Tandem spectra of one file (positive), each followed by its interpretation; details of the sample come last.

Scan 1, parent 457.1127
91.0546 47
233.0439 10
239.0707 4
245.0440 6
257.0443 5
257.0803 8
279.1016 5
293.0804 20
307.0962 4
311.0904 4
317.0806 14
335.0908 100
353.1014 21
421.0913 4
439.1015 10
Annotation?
Best ion formula, uncertain: C23H21O10+. Confidence 0.51. Retention 5.5 min.
Annotated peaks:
  439.1015: C23H19O9+ loss of H2O
  421.0913: C23H17O8+ loss of 2 H2O
  353.1014: C20H17O6+ loss of C3H4O4
  335.0908: C20H15O5+ loss of C3H6O5
  317.0806: C20H13O4+ loss of C3H8O6
  311.0904: C18H15O5+ loss of C5H6O5
  307.0962: C19H15O4+ loss of C4H6O6
  293.0804: C18H13O4+ loss of C5H8O6
  279.1016: C18H15O3+ loss of C5H6O7
  257.0803: C15H13O4+
  257.0443: C14H9O5+
  245.0440: C13H9O5+
  239.0707: C15H11O3+
  233.0439: C12H9O5+
  91.0546: C7H7+

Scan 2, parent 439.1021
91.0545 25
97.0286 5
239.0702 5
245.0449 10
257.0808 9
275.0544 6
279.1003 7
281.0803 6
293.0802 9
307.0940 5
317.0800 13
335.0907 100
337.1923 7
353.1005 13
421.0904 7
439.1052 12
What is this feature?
Best ion formula, uncertain: C23H19O9+. Confidence 0.59. Retention 5.5 min.
Annotated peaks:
  439.1052: precursor
  421.0904: C23H17O8+ loss of H2O
  353.1005: C20H17O6+ loss of C3H2O3
  335.0907: C20H15O5+ loss of C3H4O4
  317.0800: C20H13O4+ loss of C3H6O5
  293.0802: C18H13O4+ loss of C5H6O5
  281.0803: C17H13O4+ loss of C6H6O5
  275.0544: C14H11O6+ loss of C9H8O3
  257.0808: C15H13O4+ loss of C8H6O5
  245.0449: C13H9O5+ loss of C10H10O4
  239.0702: C15H11O3+
  97.0286: C5H5O2+
  91.0545: C7H7+

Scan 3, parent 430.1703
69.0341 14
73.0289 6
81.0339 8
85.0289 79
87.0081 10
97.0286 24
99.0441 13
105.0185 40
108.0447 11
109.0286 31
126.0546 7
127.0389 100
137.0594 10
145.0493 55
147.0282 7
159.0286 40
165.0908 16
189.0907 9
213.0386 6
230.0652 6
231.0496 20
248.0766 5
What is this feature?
Tentatively C=CCc1ccc(OC2OC(COC(=O)CC(=O)O)C(O)C(O)C2O)c(OC)c1 or a related isomer (C19H24O10, [M+NH4]+). Confidence 0.50. Retention 5.6 min.
Annotated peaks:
  248.0766: C9H14NO7+ loss of C10H14O3
  231.0496: C9H11O7+ loss of C10H17NO3
  230.0652: C9H12NO6+
  213.0386: C9H9O6+
  189.0907: C12H13O2+
  165.0908: C10H13O2+
  159.0286: C6H7O5+
  147.0282: C5H7O5+
  145.0493: C6H9O4+
  137.0594: C8H9O2+
  127.0389: C6H7O3+
  109.0286: C6H5O2+
  105.0185: C3H5O4+
  99.0441: C5H7O2+
  97.0286: C5H5O2+
  87.0081: C3H3O3+
  85.0289: C4H5O2+
  81.0339: C5H5O+
  73.0289: C3H5O2+
  69.0341: C4H5O+
Possible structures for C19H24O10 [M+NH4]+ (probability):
  C=CCc1ccc(OC2OC(COC(=O)CC(=O)O)C(O)C(O)C2O)c(OC)c1: 26%
  other: 74%

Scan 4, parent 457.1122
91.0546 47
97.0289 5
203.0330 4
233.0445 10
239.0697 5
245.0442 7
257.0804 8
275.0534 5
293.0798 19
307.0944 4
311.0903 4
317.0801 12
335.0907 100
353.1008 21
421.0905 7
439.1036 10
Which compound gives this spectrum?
Best ion formula, uncertain: C23H21O10+. Confidence 0.51. Retention 5.6 min.
Annotated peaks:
  439.1036: C23H19O9+ loss of H2O
  421.0905: C23H17O8+ loss of 2 H2O
  353.1008: C20H17O6+ loss of C3H4O4
  335.0907: C20H15O5+ loss of C3H6O5
  317.0801: C20H13O4+ loss of C3H8O6
  311.0903: C18H15O5+ loss of C5H6O5
  293.0798: C18H13O4+ loss of C5H8O6
  257.0804: C15H13O4+
  245.0442: C13H9O5+
  239.0697: C15H11O3+
  233.0445: C12H9O5+
  97.0289: C5H5O2+
  91.0546: C7H7+

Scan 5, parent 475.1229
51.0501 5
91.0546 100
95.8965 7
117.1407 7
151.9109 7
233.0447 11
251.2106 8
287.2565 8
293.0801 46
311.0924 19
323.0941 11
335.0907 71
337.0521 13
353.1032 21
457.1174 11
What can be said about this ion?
Best ion formula, uncertain: C23H23O11+. Confidence 0.83. Retention 5.6 min.
Annotated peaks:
  353.1032: C20H17O6+ loss of C3H6O5
  335.0907: C20H15O5+ loss of C3H8O6
  311.0924: C18H15O5+ loss of C5H8O6
  293.0801: C18H13O4+ loss of C5H10O7
  233.0447: C12H9O5+
  91.0546: C7H7+

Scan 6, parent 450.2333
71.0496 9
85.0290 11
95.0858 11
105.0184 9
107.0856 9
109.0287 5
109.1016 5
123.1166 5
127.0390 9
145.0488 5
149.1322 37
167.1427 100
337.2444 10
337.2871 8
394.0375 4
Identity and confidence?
Likely formula C20H32O10 ([M+NH4]+, ion C20H36NO10+). A better scan would help confirm this. Confidence 0.91. Retention 5.6 min.
Annotated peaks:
  167.1427: C11H19O+
  149.1322: C11H17+
  145.0488: C6H9O4+
  127.0390: C6H7O3+
  123.1166: C9H15+
  109.1016: C8H13+
  109.0287: C6H5O2+
  107.0856: C8H11+
  105.0184: C3H5O4+
  95.0858: C7H11+
  85.0290: C4H5O2+
  71.0496: C4H7O+

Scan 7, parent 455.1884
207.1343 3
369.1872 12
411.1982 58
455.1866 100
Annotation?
Likely formula C20H32O10 ([M+Na]+, ion C20H32NaO10+). Confidence 0.80. Retention 5.7 min.
Annotated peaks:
  455.1866: precursor
  411.1982: C19H32NaO8+ loss of CO2
  369.1872: C17H30NaO7+ loss of C3H2O3

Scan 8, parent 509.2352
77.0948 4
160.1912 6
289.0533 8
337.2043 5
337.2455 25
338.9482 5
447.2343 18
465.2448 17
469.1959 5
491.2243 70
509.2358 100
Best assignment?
Best ion formula, uncertain: C24H38NaO10+. Confidence 0.67. Retention 5.7 min.
Annotated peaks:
  509.2358: precursor
  491.2243: C24H36NaO9+ loss of H2O
  465.2448: C23H38NaO8+ loss of CO2
  447.2343: C23H36NaO7+ loss of CH2O3
  289.0533: C9H14NaO9+

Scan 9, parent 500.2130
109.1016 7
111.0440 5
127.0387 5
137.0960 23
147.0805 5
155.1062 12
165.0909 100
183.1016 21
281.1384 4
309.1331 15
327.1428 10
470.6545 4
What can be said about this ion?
Likely formula C23H30O11 ([M+NH4]+, ion C23H34NO11+). Confidence 0.88. Retention 5.8 min.
Annotated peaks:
  327.1428: C16H23O7+ loss of C7H11NO4
  309.1331: C16H21O6+ loss of C7H13NO5
  281.1384: C15H21O5+
  183.1016: C10H15O3+
  165.0909: C10H13O2+
  155.1062: C9H15O2+
  147.0805: C10H11O+
  137.0960: C9H13O+
  127.0387: C6H7O3+
  111.0440: C6H7O2+
  109.1016: C8H13+

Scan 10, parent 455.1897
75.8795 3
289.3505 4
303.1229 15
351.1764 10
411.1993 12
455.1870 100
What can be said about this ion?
Likely formula C20H32O10 ([M+Na]+, ion C20H32NaO10+). A better scan would help confirm this. Confidence 0.87. Retention 5.8 min.
Annotated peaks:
  455.1870: precursor
  411.1993: C19H32NaO8+ loss of CO2
  351.1764: C17H28NaO6+ loss of C3H4O4
  303.1229: C17H19O5+ loss of C3H13NaO5

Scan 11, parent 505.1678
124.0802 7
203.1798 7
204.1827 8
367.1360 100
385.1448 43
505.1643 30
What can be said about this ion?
Best ion formula, uncertain: C23H30NaO11+. Confidence 0.76. Retention 5.8 min.
Annotated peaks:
  505.1643: precursor
  367.1360: C16H24NaO8+ loss of C7H6O3
  203.1798: C15H23+

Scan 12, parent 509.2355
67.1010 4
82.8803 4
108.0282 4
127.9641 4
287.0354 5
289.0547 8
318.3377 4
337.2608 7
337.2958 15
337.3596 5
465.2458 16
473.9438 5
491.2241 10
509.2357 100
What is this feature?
Best ion formula, uncertain: C24H38NaO10+. Retention 5.9 min.

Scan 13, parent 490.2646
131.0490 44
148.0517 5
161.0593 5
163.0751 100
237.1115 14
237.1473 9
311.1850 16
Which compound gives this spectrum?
Best ion formula, uncertain: C23H40NO10+. Confidence 0.68. Retention 5.9 min.
Annotated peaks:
  311.1850: C17H27O5+ loss of C6H13NO5
  237.1115: C13H17O4+
  163.0751: C10H11O2+
  161.0593: C10H9O2+
  131.0490: C9H7O+

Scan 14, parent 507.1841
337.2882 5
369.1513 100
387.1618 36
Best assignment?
Best ion formula, uncertain: C23H32NaO11+. Confidence 0.68. Retention 5.9 min.
Annotated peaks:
  387.1618: C16H28NaO9+ loss of C7H4O2
  369.1513: C16H26NaO8+ loss of C7H6O3

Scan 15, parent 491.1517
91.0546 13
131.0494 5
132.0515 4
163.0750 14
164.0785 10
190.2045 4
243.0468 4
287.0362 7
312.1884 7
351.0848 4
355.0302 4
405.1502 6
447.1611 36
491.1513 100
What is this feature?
Best ion formula, uncertain: C22H28NaO11+. Confidence 0.51. Retention 5.9 min.
Annotated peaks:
  491.1513: precursor
  447.1611: C21H28NaO9+ loss of CO2
  355.0302: C14H11O11+ loss of C8H17Na
  351.0848: C20H15O6+ loss of C2H13NaO5
  287.0362: C9H12NaO9+
  243.0468: C8H12NaO7+
  163.0750: C10H11O2+
  131.0494: C9H7O+
  91.0546: C7H7+

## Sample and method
Species: Cola nitida
Acquired on: Orbitrap Fusion
Material: stem
Setting: botanical garden, adult live plants
Dataset: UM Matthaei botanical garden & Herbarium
